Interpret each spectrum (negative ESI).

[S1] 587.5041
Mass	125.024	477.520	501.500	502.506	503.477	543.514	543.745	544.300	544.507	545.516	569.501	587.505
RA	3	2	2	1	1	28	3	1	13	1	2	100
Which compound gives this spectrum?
C38H67O4-; most likely C38H68O4 as [M-H]-. No structure assigned. A better scan would help confirm this. Estimated probability 0.89. RT = 400 s CE 20.
Fragment ions: 125.024 C6H5O3- | 543.514 C37H67O2- | 587.505 C38H67O4- (precursor)

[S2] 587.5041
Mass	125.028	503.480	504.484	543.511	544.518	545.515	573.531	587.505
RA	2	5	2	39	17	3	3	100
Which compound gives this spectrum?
C38H67O4-; most likely C38H68O4 as [M-H]-. No structure assigned. A better scan would help confirm this. Estimated probability 0.89. RT = 400 s CE 20.
Fragment ions: 503.480 C34H63O2- | 543.511 C37H67O2- | 587.505 C38H67O4- (precursor)

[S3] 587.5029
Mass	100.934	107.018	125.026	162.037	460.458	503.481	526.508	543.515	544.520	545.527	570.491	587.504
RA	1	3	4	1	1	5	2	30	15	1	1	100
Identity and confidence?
C38H67O4-; most likely C38H68O4 as [M-H]-. No structure assigned. A better scan would help confirm this. Estimated probability 0.89. RT = 401 s CE 20.
Fragment ions: 503.481 C34H63O2- | 543.515 C37H67O2- | 587.504 C38H67O4- (precursor)

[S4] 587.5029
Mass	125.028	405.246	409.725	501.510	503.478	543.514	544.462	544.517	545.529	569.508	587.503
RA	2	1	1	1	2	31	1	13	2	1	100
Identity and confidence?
C38H67O4-; most likely C38H68O4 as [M-H]-. No structure assigned. A better scan would help confirm this. Estimated probability 0.89. RT = 401 s CE 20.
Fragment ions: 543.514 C37H67O2- | 587.503 C38H67O4- (precursor)

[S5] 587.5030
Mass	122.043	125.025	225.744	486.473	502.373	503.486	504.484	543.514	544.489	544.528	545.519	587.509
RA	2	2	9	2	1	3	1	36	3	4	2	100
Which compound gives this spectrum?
Mass differences fit CO2 to 543.514. Tentative formulas, best first: C38H67O4- 0.42. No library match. RT = 401 s CE 20.

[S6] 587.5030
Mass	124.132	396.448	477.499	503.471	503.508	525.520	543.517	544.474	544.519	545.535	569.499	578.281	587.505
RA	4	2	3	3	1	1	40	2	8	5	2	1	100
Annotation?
C38H67O4-; most likely C38H68O4 as [M-H]-. No structure assigned. A better scan would help confirm this. Estimated probability 0.89. RT = 401 s CE 20.
Fragment ions: 543.517 C37H67O2- | 587.505 C38H67O4- (precursor)

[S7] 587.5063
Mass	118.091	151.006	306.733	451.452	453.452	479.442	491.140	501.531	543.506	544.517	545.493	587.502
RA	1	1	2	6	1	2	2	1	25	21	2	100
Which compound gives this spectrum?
Ion formula C38H67O4-; adduct and structure open. A better scan would help confirm this. RT = 402 s CE 20.

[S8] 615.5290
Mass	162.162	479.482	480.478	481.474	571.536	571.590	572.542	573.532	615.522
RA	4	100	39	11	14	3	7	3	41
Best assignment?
Mass differences fit CO2 to 571.536. Tentative formulas, best first: C35H71N2O6- 0.10. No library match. RT = 402 s CE 20.

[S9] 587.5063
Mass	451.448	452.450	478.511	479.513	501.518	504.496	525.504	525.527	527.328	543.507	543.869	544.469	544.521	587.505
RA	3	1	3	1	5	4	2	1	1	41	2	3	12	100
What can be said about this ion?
Ion formula C38H67O4-; adduct and structure open. A better scan would help confirm this. RT = 402 s CE 20.

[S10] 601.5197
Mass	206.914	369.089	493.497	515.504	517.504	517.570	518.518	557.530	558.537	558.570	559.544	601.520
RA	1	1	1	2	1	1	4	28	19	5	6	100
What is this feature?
Best ion formula, uncertain: C39H69O4-. A better scan would help confirm this. RT = 408 s CE 20.

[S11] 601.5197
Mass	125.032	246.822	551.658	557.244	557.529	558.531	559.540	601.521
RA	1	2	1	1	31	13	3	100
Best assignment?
C39H69O4-; most likely C39H70O4 as [M-H]-. No structure assigned. A better scan would help confirm this. Estimated probability 0.84. RT = 408 s CE 20.
Structure candidates for C39H70O4 [M-H]-, most likely first: CCCCCCCCCCCCCCCCCCCCCCCCCCCCCCCCC(=O)c1c(O)cc(O)cc1O (in silico) (0.16) | none of these (0.84)
Fragment ions: 557.529 C38H69O2- | 601.521 C39H69O4- (precursor)

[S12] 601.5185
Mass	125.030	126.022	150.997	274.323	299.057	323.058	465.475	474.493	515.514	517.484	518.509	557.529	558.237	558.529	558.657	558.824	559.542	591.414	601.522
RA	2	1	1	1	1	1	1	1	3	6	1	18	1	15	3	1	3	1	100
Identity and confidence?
Best ion formula, uncertain: C39H69O4-. A better scan would help confirm this. RT = 408 s CE 20.

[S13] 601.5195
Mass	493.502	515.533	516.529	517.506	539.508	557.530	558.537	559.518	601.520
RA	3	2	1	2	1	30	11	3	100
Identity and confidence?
C39H69O4-; most likely C39H70O4 as [M-H]-. No structure assigned. A better scan would help confirm this. Estimated probability 0.84. RT = 409 s CE 20.
Structure candidates for C39H70O4 [M-H]-, most likely first: CCCCCCCCCCCCCCCCCCCCCCCCCCCCCCCCC(=O)c1c(O)cc(O)cc1O (in silico) (0.16) | none of these (0.84)
Fragment ions: 557.530 C38H69O2- | 601.520 C39H69O4- (precursor)

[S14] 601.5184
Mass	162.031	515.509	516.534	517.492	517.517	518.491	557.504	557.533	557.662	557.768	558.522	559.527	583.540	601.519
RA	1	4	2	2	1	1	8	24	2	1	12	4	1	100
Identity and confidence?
Best ion formula, uncertain: C39H69O4-. A better scan would help confirm this. RT = 409 s CE 20.

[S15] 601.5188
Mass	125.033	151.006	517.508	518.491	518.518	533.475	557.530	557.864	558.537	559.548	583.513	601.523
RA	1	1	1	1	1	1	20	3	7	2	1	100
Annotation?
C39H69O4-; most likely C39H70O4 as [M-H]-. No structure assigned. A better scan would help confirm this. Estimated probability 0.84. RT = 410 s CE 20.
Structure candidates for C39H70O4 [M-H]-, most likely first: CCCCCCCCCCCCCCCCCCCCCCCCCCCCCCCCC(=O)c1c(O)cc(O)cc1O (in silico) (0.16) | none of these (0.84)
Fragment ions: 533.475 C38H61O- | 557.530 C38H69O2- | 601.523 C39H69O4- (precursor)

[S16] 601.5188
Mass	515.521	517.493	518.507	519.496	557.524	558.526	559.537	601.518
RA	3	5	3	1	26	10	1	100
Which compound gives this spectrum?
Best ion formula, uncertain: C39H69O4-. A better scan would help confirm this. RT = 410 s CE 20.

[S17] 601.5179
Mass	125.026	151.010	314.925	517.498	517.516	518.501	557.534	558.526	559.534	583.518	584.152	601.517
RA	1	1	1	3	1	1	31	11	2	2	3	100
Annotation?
Ion formula C39H69O4-; adduct and structure open. A better scan would help confirm this. RT = 410 s CE 20.

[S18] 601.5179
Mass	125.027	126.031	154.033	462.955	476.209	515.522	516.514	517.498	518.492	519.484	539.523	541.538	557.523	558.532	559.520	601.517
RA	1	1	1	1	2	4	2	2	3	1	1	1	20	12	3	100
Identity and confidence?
Best ion formula, uncertain: C39H69O4-. A better scan would help confirm this. RT = 411 s CE 20.

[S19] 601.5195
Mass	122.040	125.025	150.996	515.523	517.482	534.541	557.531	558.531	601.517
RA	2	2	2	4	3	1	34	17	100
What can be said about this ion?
C39H69O4-; most likely C39H70O4 as [M-H]-. No structure assigned. A better scan would help confirm this. Estimated probability 0.84. RT = 411 s CE 20.
Structure candidates for C39H70O4 [M-H]-, most likely first: CCCCCCCCCCCCCCCCCCCCCCCCCCCCCCCCC(=O)c1c(O)cc(O)cc1O (in silico) (0.16) | none of these (0.84)
Fragment ions: 125.025 C6H5O3- | 557.531 C38H69O2- | 601.517 C39H69O4- (precursor)

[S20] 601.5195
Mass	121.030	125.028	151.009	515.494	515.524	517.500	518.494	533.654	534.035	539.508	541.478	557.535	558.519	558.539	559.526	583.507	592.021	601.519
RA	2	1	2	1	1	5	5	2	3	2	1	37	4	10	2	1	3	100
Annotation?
Best ion formula, uncertain: C39H69O4-. A better scan would help confirm this. RT = 411 s CE 20.

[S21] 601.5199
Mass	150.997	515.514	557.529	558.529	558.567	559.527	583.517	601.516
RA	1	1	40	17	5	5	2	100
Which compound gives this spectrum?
C39H69O4-; most likely C39H70O4 as [M-H]-. No structure assigned. A better scan would help confirm this. Estimated probability 0.84. RT = 412 s CE 20.
Structure candidates for C39H70O4 [M-H]-, most likely first: CCCCCCCCCCCCCCCCCCCCCCCCCCCCCCCCC(=O)c1c(O)cc(O)cc1O (in silico) (0.16) | none of these (0.84)
Fragment ions: 557.529 C38H69O2- | 601.516 C39H69O4- (precursor)

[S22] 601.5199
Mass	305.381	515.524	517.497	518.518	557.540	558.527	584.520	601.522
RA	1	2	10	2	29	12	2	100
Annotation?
Ion formula C39H69O4-; adduct and structure open. A better scan would help confirm this. RT = 412 s CE 20.

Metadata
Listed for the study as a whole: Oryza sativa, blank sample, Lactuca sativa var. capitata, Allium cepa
Acquired on: Waters Xevo G2 Q-Tof
Sample metadata: tissue: leaf, stem; growth med: soil (promix and vermiculite); organism: Arachis hypogaea
Study: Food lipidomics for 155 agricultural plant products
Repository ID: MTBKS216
